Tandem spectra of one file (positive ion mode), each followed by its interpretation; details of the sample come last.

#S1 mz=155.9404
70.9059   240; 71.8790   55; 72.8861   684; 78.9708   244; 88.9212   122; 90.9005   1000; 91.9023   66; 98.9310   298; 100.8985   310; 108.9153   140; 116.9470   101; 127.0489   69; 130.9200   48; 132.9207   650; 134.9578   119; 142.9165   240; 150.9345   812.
Reads as inorganic or metal-containing ion. (p = 0.80). Retention 5 s.

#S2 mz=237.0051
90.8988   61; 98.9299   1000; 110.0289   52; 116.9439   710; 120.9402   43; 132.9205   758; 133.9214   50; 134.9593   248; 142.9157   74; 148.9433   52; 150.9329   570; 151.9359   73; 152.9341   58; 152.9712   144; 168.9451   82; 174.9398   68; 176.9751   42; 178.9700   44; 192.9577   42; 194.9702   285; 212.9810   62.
Reads as inorganic or metal-containing ion. (p = 0.80). Retention 10 s.

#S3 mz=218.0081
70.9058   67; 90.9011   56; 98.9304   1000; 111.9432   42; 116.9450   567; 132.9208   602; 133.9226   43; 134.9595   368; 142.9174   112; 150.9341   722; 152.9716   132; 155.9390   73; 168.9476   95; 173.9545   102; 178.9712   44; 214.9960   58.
Reads as inorganic or metal-containing ion. (p = 0.80). Retention 11 s.

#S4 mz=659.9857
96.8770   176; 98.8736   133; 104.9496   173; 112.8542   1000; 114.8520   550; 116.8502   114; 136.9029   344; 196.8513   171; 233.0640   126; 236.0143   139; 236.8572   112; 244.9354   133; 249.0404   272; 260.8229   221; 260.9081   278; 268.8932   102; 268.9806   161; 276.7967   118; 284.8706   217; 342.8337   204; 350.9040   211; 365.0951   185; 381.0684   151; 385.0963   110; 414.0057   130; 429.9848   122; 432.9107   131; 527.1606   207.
Reads as inorganic or metal-containing ion. A better scan would help confirm this. (p = 0.78). Retention 17 s.

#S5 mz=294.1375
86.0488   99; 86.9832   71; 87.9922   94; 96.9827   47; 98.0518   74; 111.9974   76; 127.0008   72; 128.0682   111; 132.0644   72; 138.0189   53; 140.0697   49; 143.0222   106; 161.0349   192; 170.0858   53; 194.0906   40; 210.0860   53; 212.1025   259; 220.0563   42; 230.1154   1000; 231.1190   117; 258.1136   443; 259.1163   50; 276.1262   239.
Precursor loses H2O to 276.1262. Fragments with one fitting formula: 132.0644 C5H10NO3+. Formula: undetermined. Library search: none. Retention 20 s.

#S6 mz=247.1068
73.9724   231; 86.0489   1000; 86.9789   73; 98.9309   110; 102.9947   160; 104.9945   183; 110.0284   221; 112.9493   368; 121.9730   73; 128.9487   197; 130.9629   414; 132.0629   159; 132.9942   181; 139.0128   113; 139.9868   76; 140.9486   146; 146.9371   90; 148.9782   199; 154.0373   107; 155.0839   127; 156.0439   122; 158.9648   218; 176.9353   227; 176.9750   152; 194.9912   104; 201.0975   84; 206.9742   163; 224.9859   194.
Precursor loses C3H9NO2 to 156.0439. Fragments with one fitting formula: 139.0128 C5H3N2O3+. Formula: undetermined. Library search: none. Retention 40 s.

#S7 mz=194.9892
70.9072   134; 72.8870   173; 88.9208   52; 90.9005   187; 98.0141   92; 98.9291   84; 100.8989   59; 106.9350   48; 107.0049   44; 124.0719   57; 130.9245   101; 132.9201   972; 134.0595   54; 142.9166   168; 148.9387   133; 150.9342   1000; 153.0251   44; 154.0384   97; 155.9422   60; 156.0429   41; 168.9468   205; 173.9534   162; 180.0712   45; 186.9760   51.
Reads as inorganic or metal-containing ion. (p = 0.80). Retention 54 s.

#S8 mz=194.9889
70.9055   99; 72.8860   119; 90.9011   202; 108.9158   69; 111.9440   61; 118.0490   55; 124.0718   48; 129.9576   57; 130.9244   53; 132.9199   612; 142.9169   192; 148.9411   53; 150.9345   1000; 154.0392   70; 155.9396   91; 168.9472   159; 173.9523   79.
Reads as inorganic or metal-containing ion. (p = 0.80). Retention 75 s.

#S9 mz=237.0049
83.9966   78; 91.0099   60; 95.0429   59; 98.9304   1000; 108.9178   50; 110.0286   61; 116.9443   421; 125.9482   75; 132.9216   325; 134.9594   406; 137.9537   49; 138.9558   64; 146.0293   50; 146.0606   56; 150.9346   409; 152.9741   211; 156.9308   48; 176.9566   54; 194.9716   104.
Reads as inorganic or metal-containing ion. (p = 0.80). Retention 96 s.

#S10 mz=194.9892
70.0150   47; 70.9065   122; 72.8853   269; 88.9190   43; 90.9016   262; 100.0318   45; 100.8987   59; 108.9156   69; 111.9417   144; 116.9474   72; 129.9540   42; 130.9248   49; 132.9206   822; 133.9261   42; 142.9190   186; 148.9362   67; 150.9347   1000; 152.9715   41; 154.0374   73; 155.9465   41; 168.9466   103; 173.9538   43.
Reads as inorganic or metal-containing ion. (p = 0.80). Retention 117 s.

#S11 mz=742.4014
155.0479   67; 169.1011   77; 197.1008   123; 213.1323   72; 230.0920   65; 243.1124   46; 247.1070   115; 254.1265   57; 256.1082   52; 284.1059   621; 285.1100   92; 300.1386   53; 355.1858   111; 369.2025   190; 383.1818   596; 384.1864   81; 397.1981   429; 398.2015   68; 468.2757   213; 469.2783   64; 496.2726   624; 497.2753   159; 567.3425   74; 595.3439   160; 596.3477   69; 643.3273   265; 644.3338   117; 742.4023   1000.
Fragments with one fitting formula: 169.1011 C13H13+. Candidate ion formulas, none certain: C44H56NO9+ 0.09. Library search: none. Retention 165 s.

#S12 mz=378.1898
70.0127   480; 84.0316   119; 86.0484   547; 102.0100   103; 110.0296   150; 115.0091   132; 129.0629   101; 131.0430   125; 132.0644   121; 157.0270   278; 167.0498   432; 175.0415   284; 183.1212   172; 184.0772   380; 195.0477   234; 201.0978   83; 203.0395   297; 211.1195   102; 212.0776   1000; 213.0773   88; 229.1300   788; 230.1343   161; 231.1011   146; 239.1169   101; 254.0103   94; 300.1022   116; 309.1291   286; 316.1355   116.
Fragments with one fitting formula: 132.0644 C5H10NO3+. Formula: undetermined. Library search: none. Retention 176 s.

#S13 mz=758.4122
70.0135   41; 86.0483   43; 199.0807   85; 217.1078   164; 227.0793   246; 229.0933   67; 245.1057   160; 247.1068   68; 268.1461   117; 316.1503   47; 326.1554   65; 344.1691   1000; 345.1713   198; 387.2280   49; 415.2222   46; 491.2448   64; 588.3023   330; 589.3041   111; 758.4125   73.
Candidate ion formulas, none certain: C41H60NO12+ 0.17. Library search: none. Retention 190 s.

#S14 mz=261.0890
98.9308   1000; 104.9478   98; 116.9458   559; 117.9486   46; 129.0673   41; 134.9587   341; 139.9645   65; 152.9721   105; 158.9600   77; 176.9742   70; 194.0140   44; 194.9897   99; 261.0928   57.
Reads as inorganic or metal-containing ion. (p = 0.80). Retention 230 s.

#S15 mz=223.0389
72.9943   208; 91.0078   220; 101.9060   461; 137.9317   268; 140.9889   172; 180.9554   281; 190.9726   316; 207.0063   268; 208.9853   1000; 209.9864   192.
Reads as inorganic or metal-containing ion. (p = 0.80). Retention 243 s.

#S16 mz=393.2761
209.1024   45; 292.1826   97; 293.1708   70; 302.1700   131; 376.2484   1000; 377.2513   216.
Precursor loses NH3 to 376.2484. Candidate ion formulas, none certain: C22H37N2O4+ 0.79. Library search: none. Retention 266 s.

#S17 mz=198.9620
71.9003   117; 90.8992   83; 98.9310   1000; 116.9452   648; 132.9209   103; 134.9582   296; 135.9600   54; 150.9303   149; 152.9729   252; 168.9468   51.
Reads as inorganic or metal-containing ion. (p = 0.80). Retention 289 s.

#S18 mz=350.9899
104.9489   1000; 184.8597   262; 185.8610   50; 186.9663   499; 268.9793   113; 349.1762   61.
Reads as inorganic or metal-containing ion. (p = 0.80). Retention 364 s.

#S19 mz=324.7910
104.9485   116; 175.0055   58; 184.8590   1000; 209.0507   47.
Reads as inorganic or metal-containing ion. (p = 0.80). Retention 409 s.

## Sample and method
Source: Pseudomonas fluorescens
MS platform: impact HD
This injection: extract: water; setting: growth temperature 30 C; medium: DSMZ medium 830; strain: DSM 106121
Title: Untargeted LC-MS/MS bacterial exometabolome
